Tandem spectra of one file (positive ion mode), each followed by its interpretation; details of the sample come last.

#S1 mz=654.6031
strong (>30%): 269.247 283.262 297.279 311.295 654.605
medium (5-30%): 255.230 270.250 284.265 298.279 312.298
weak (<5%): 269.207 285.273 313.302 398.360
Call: Best ion formula, uncertain: C40H80NO5+. It comes off at 9.2 min.
Assigned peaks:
- 255.230 C16H31O2+
- 269.247 C17H33O2+
- 283.262 C18H35O2+
- 297.279 C19H37O2+
- 311.295 C20H39O2+
- 654.605 precursor

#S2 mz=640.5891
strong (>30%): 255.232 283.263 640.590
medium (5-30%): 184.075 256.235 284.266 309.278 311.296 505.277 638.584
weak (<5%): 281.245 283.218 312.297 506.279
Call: Best ion formula, uncertain: C39H78NO5+. It comes off at 8.5 min.
Assigned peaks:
- 255.232 C16H31O2+
- 283.263 C18H35O2+
- 309.278 C20H37O2+
- 640.590 precursor

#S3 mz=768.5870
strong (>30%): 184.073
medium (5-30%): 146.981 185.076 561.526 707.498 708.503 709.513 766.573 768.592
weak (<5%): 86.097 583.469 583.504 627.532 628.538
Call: Probably PC O-36:4, C44H82NO7P, as [M+H]+. This scan alone may not settle the call. It comes off at 9.0 min.
Assigned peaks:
- 184.073 C5H15NO4P+
- 561.526 C37H69O3+
- 627.532 C41H71O4+
- 709.513 C41H74O7P+
- 768.592 precursor

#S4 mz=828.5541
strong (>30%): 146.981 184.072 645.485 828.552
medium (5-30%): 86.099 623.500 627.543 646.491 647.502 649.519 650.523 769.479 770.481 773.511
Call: Best ion formula, uncertain: C46H80NNaO8P+. Class: Glycerophospholipids. It comes off at 8.7 min.
Assigned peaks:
- 146.981 C2H5NaO4P+
- 769.479 C43H71NaO8P+
- 770.481 C43H72NaO8P+•
- 828.552 precursor

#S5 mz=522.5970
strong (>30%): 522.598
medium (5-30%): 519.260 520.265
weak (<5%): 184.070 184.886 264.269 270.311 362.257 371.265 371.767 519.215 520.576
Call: Best ion formula, uncertain: C36H76N+. This scan alone may not settle the call. It comes off at 8.3 min.

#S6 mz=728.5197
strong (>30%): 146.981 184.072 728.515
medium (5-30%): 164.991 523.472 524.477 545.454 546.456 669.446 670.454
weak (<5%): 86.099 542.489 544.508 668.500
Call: Best ion formula, uncertain: C38H76NNaO8P+. Class: Glycerophospholipids. It comes off at 9.2 min.
Assigned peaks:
- 146.981 C2H5NaO4P+
- 164.991 C2H7NaO5P+
- 523.472 C33H63O4+
- 669.446 C35H67NaO8P+
- 728.515 precursor

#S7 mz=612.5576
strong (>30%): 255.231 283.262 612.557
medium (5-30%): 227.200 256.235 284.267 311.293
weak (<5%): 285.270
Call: Candidate ion formulas, none certain: C37H74NO5+ (score 0.60, explains 67%). Assuming C37H74NO5+: main product ions: 311.293 C20H39O2+, 283.262 C18H35O2+, 255.231 C16H31O2+, 227.200 C14H27O2+. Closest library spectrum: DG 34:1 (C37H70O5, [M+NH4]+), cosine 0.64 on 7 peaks; too weak to name it. It comes off at 8.8 min.

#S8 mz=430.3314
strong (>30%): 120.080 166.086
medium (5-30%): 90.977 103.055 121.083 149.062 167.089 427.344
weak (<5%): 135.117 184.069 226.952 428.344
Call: A weak lead: FA 18:1 amide of phenylalanine, C27H43NO3, [M+H]+. This scan alone may not settle the call. It comes off at 8.4 min.
Assigned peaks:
- 120.080 C8H10N+
- 166.086 C9H12NO2+

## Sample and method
Sample origin: Mus musculus
Instrument: impact
Preparation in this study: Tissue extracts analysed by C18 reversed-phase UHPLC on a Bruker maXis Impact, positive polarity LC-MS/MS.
Material: cervix
Method: C18 RP-UHPLC positive maXis Impact
